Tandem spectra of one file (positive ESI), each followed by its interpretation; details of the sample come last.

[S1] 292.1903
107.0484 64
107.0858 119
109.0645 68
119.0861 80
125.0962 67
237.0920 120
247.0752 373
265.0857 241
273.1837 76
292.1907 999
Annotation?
Low-mass fragments fit 125.0962 C8H13O+, 119.0861 C9H11+, 109.0645 C7H9O+, 107.0858 C8H11+. RT = 194 s

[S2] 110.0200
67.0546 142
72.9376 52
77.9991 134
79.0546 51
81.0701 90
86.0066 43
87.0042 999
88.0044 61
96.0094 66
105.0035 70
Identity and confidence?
Probably not a sample metabolite as such: magnesium adduct ion, MgC2H4N3O+. This scan alone may not settle the call. RT = 197 s

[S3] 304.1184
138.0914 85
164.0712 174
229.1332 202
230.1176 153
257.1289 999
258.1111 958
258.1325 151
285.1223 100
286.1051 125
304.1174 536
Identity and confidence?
Neutral losses: C2H2O3 to 230.1176. Low-mass fragments fit 138.0914 C8H12NO+. RT = 199 s

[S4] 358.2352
87.0441 49 C4H7O2+
168.1388 49 C10H18NO+
168.1614 37
186.1493 194 C10H20NO2+
244.1471 43
299.7656 42
340.0641 138
340.2232 228 C17H30N3O4+
341.2237 44
358.2339 999 precursor
Which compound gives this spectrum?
Best ion formula, uncertain: C17H32N3O5+. This scan alone may not settle the call. RT = 201 s

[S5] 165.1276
81.0702 281 C6H9+
95.0857 200 C7H11+
105.0701 268 C8H9+
119.0856 281 C9H11+
121.1015 345 C9H13+
123.0803 221 C8H11O+
136.0759 351
141.9780 217
147.1174 544 C11H15+
165.1275 999 precursor
Best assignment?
Likely formula C11H16O ([M+H]+, ion C11H17O+). Class: Organooxygen compounds. RT = 201 s.
Structure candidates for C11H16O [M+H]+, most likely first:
  0.10 bicyclo[5.3.1]undec-7-en-2-one, O=C1CCCCC2=CCCC1C2
  0.90 other

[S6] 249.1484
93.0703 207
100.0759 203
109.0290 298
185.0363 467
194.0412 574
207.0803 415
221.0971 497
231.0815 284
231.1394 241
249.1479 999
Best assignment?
Ion formula C15H21O3+; adduct and structure open. This scan alone may not settle the call. RT = 202 s

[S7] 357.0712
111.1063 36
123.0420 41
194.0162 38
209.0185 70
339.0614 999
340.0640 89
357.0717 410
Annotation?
Neutral losses: H2O to 339.0614. Candidate ion formulas, none certain: C14H19ClNaO7+ (68% of fragment height); C20H18ClO2S+ (68% of fragment height). The first would be C14H19ClO7 as [M+Na]+. Under C14H19ClNaO7+: fragments: 339.0614 C14H17ClNaO6+, 209.0185 C5H11ClNaO5+, 123.0420 C5H8NaO2+. RT = 204 s

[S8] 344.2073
56.0500 74 C3H6N+
100.0760 999 C5H10NO+
109.1012 82 C8H13+
111.0439 151 C6H7O2+
118.0869 126 C5H12NO2+
123.0421 75
163.1112 143 C11H15O+
181.1226 209 C11H17O2+
191.1064 275
227.1274 171 C12H19O4+
Which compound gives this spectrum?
Likely formula C17H29NO6 ([M+H]+, ion C17H30NO6+). RT = 206 s

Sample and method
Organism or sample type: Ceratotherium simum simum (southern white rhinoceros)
Mass spectrometer: Q Exactive
Preparation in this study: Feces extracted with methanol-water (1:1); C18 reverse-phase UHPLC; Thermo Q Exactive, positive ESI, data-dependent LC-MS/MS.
Extract: methanol-water (1:1)
Latitude and longitude as deposited: 32.88 N, 117.23 W
Health: healthy
Setting: zoo
Material: feces
Sex: female
Method: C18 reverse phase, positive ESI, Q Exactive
Title: SD Zoo - Rhino fecal samples 2019
Keywords: Rhino, fecal
